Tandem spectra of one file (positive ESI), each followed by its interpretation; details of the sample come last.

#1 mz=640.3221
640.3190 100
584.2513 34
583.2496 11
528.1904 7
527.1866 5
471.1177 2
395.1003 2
Losses from the precursor: C4H8 to 584.2513. Formula candidates: C28H50NO15+, score 0.42. It comes off at 2.7 min.

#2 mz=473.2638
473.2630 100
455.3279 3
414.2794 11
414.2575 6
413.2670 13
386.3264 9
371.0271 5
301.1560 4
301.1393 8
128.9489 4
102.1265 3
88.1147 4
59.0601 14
Small ions: 102.1265 C6H16N+, 59.0601 C2H7N2+. It comes off at 10.0 min.

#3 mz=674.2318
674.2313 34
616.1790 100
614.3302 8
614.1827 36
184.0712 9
Formula candidates: C33H40NO12S+, score 0.08. It comes off at 2.0 min.

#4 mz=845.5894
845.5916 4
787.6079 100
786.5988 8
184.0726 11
Tentative composition C49H83NO8P+. What was isolated is the M+1 isotope of that ion. It comes off at 6.8 min.

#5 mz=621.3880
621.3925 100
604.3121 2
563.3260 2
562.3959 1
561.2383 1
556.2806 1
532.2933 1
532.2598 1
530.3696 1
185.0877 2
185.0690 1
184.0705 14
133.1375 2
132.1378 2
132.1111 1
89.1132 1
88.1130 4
Small ions: 132.1378 C7H18NO+, 88.1130 C5H14N+. It comes off at 2.2 min.

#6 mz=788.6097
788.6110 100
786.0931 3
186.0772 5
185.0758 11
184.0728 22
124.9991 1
The ion is C44H85NO8P+. What was isolated is the M+2 isotope of that ion. It comes off at 6.8 min.

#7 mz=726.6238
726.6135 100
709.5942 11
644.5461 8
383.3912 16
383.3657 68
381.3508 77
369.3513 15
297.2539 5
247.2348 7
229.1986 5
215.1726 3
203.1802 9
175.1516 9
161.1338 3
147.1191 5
Likely SE 28:2/22:6, CCC=CCC=CCC=CCC=CCC=CCC=CCCC(=O)OC1CCC2(C)C(=CCC3C2CCC2(C)C(C(C)C=CC(C)C(C)C)CCC32)C1 or a close isomer (C50H76O2, [M+NH4]+). It comes off at 10.5 min.
Fragment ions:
726.6135 = C50H80NO2+ precursor
709.5942 = C50H77O2+ (NH3 lost)
383.3657 = C28H47+
381.3508 = C28H45+
369.3513 = C27H45+
203.1802 = C15H23+

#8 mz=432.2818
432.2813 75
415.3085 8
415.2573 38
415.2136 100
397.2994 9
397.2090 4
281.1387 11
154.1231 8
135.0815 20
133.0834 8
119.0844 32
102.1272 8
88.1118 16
Tentative composition C18H42NO10+. The call may need more than this one scan. It comes off at 11.2 min.

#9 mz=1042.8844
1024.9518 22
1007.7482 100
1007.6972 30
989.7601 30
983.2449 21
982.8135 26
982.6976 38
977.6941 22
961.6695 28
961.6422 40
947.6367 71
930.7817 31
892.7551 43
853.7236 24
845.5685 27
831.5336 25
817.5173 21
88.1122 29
Tentative composition C68H116NO6+. It comes off at 10.4 min.

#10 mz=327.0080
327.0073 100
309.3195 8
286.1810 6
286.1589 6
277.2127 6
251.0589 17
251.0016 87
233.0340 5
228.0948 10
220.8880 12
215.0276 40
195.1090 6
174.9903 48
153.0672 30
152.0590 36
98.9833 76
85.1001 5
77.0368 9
Tentative composition C9H19Cl3O4P+. It comes off at 4.0 min.
Fragment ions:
327.0073 = C9H19Cl3O4P+ precursor
174.9903 = C3H9ClO4P+
85.1001 = C6H13+

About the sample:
Organism or sample type: Mus musculus
Strain: C57BL/6
Treatment: high-fat diet, diet reversed to control
Time: 24 weeks of age
Material: plasma
Data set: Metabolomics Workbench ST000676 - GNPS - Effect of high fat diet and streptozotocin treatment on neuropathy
